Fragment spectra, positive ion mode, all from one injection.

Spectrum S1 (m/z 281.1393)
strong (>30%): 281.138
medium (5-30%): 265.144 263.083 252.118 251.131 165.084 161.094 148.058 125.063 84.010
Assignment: Ion formula probably C15H21O5+. This scan alone may not settle the call. RT 2.7 min.

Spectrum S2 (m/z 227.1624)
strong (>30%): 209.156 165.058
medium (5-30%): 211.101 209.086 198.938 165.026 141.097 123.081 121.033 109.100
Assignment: The ion is C13H23O3+. This scan alone may not settle the call. Some main peaks are unassigned, so the spectrum may be mixed. RT 2.8 min.

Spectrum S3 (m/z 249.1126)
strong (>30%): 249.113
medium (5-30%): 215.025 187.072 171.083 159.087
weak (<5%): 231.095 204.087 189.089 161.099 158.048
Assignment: Ion formula probably C14H17O4+. This scan alone may not settle the call. RT 2.9 min.

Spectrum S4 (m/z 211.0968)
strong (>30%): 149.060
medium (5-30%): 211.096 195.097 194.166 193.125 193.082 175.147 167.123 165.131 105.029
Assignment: Likely 2-(2-Hydroxyethoxy)ethyl benzoate, O=C(OCCOCCO)c1ccccc1 (C11H14O4, [M+H]+). Likely class: Benzene and substituted derivatives. This scan alone may not settle the call. Estimated probability 0.71. RT 2.9 min.
Candidates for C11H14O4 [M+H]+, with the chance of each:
0.71 2-(2-Hydroxyethoxy)ethyl benzoate, O=C(OCCOCCO)c1ccccc1
0.29 none of these
Assigned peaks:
211.096 precursor
149.060 C9H9O2+ (*CCOC(=O)c1ccccc1)

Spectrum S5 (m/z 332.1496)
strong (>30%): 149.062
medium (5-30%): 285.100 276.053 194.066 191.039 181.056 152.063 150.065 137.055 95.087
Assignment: Ion formula probably C18H22NO5+. This scan alone may not settle the call. Some main peaks are unassigned, so the spectrum may be mixed. RT 2.7 min.

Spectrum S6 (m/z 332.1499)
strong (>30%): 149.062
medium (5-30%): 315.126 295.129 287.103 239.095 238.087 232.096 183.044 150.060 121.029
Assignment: Ion formula probably C18H22NO5+. This scan alone may not settle the call. Some main peaks are unassigned, so the spectrum may be mixed. RT 2.8 min.

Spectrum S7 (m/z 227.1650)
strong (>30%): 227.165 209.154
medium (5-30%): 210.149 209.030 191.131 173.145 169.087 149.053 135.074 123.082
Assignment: Ion formula probably C13H23O3+. RT 2.7 min.

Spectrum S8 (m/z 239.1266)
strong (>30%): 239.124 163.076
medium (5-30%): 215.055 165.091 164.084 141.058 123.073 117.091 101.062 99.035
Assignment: Ranked ion formulas (unconfirmed): C13H19O4+ 0.37. RT 2.8 min.

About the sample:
Source given for the study: environmental samples
Instrument: maXis
Study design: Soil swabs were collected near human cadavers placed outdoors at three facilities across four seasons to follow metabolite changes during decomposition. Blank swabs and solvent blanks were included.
Material: soil swab near human cadaver
Treatment: cadaver decomposition
Method: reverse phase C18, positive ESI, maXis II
Setting: semi-arid steppe facility
Study: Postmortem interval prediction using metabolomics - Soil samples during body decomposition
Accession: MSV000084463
